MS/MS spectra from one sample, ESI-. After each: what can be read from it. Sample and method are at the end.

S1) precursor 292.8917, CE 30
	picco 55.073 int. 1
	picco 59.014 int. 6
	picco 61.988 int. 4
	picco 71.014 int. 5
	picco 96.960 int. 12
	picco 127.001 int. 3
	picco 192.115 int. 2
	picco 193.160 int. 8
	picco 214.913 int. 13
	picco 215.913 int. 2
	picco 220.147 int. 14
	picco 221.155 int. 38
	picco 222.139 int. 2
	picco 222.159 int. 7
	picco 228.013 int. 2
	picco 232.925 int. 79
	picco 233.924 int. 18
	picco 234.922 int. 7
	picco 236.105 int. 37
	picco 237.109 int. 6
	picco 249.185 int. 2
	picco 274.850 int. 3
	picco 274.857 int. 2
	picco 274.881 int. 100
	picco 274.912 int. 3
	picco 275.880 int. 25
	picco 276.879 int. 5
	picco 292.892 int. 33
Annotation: Likely inorganic or metal-containing ion. Elutes at 488 s.

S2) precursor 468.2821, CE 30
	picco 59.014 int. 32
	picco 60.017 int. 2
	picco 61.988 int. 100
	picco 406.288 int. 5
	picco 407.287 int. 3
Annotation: Ranked ion formulas (unconfirmed): C21H42NO10-, score 0.75. By mass alone: 59.014 C2H3O2-. Elutes at 488 s.

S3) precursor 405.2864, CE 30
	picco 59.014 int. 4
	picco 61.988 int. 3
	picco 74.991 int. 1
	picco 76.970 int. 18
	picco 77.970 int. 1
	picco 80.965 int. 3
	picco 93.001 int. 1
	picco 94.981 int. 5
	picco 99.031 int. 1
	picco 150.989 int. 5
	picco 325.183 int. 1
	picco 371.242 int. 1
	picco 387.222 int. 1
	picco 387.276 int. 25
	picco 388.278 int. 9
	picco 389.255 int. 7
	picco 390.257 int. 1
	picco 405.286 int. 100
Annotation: Losses from the precursor: H2O to 387.276. By mass alone: 59.014 C2H3O2-. Elutes at 488 s.

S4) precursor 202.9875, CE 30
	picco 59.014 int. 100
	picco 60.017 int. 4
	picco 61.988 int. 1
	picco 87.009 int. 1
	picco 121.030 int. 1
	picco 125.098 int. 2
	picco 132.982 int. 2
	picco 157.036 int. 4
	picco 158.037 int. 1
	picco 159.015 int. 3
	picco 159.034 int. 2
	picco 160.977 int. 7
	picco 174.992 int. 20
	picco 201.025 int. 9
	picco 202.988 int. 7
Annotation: Ranked ion formulas (unconfirmed): C3H9O6P2-, score 0.44. Losses from the precursor: CO to 174.992. By mass alone: 59.014 C2H3O2-. Elutes at 488 s.

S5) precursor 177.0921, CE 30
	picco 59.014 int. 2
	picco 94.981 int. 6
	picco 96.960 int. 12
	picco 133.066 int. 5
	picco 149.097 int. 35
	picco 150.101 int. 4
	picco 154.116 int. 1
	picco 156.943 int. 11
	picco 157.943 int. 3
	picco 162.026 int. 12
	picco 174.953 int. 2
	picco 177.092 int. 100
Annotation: Ion C11H13O2-, likely [M-H]- of C11H14O2; structure open. Elutes at 488 s.

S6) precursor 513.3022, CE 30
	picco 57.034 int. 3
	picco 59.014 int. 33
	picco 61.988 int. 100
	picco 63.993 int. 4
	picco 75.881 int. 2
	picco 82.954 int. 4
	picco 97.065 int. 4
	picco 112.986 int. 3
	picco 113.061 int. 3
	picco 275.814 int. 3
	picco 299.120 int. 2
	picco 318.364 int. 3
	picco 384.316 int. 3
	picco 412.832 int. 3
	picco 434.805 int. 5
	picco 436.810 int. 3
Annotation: Ranked ion formulas (unconfirmed): C22H45N2O11-, score 0.16. By mass alone: 59.014 C2H3O2-. Elutes at 489 s.

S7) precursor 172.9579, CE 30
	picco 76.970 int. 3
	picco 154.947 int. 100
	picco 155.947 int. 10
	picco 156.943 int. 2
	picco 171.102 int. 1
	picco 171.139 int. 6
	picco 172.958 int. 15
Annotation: Ranked ion formulas (unconfirmed): C5H2ClN2OS-, score 0.56. Top candidate: [M-H]- of C5H3ClN2OS. Losses from the precursor: H2O to 154.947. Elutes at 489 s.

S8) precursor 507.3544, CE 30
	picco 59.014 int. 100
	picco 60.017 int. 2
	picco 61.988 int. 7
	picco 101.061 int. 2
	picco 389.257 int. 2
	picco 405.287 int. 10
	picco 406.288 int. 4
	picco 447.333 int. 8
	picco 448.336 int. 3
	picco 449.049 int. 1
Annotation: Ranked ion formulas (unconfirmed): C27H47N4O5-, score 0.08. By mass alone: 59.014 C2H3O2-. Elutes at 490 s.

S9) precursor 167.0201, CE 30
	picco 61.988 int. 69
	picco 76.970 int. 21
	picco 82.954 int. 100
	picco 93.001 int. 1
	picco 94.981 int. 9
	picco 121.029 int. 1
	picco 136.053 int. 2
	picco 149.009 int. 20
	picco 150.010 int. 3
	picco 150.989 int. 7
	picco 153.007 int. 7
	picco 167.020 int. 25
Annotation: Probably not a sample metabolite as such: magnesium adduct ion, MgC3H10NO3Cl-. Elutes at 490 s.

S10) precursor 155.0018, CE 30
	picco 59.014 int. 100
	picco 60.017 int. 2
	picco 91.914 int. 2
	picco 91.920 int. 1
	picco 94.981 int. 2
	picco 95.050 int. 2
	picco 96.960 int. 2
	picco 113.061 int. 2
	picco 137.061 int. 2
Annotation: Ranked ion formulas (unconfirmed): C3H7O5S-, score 0.78. Top candidate: [M-H]- of C3H8O5S. By mass alone: 59.014 C2H3O2-. Elutes at 490 s.

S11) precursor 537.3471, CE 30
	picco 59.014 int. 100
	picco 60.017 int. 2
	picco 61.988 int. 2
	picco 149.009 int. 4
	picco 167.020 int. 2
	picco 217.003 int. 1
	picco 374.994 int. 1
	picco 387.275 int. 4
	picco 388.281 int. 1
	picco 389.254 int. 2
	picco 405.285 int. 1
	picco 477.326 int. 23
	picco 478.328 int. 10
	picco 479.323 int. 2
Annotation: Losses from the precursor: C2H4O2 to 477.326. By mass alone: 59.014 C2H3O2-. Elutes at 491 s.

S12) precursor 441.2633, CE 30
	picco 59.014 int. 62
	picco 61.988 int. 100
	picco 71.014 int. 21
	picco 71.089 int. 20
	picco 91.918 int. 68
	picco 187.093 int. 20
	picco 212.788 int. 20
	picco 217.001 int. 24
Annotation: By mass alone: 71.014 C3H3O2-, 59.014 C2H3O2-. Elutes at 492 s.

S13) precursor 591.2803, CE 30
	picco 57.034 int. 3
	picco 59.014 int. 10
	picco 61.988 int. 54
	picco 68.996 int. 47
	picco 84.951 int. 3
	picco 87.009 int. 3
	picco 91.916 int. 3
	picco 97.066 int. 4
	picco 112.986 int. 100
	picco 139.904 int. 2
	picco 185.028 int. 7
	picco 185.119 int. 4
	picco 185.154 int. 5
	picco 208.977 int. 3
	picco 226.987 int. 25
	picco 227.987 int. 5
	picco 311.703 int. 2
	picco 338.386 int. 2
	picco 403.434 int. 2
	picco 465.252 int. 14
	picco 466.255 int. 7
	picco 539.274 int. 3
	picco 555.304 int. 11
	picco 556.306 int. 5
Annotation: Losses from the precursor: HCl to 555.304. By mass alone: 59.014 C2H3O2-. Elutes at 492 s.

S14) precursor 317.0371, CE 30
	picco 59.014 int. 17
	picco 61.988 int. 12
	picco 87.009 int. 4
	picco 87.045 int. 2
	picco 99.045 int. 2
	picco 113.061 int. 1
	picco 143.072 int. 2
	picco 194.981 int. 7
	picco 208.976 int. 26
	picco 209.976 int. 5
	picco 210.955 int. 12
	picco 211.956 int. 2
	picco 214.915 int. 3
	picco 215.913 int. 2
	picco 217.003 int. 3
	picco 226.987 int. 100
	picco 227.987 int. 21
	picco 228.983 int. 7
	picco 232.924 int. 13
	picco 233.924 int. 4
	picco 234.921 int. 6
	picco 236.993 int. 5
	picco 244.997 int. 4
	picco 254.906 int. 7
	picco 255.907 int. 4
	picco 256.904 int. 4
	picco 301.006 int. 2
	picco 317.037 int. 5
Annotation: Likely inorganic or metal-containing ion. Elutes at 492 s.

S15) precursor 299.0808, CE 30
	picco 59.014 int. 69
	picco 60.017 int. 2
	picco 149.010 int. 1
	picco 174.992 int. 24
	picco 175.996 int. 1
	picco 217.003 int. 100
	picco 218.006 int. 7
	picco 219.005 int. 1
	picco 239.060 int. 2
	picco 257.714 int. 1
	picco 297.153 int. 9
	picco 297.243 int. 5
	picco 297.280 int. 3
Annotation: Ranked ion formulas (unconfirmed): C10H19O8S-, score 0.35. By mass alone: 59.014 C2H3O2-. The spectrum may be mixed. Elutes at 492 s.

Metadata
Instrument: Thermo Q Exactive Orbitrap
Sample metadata: run type: blank
Data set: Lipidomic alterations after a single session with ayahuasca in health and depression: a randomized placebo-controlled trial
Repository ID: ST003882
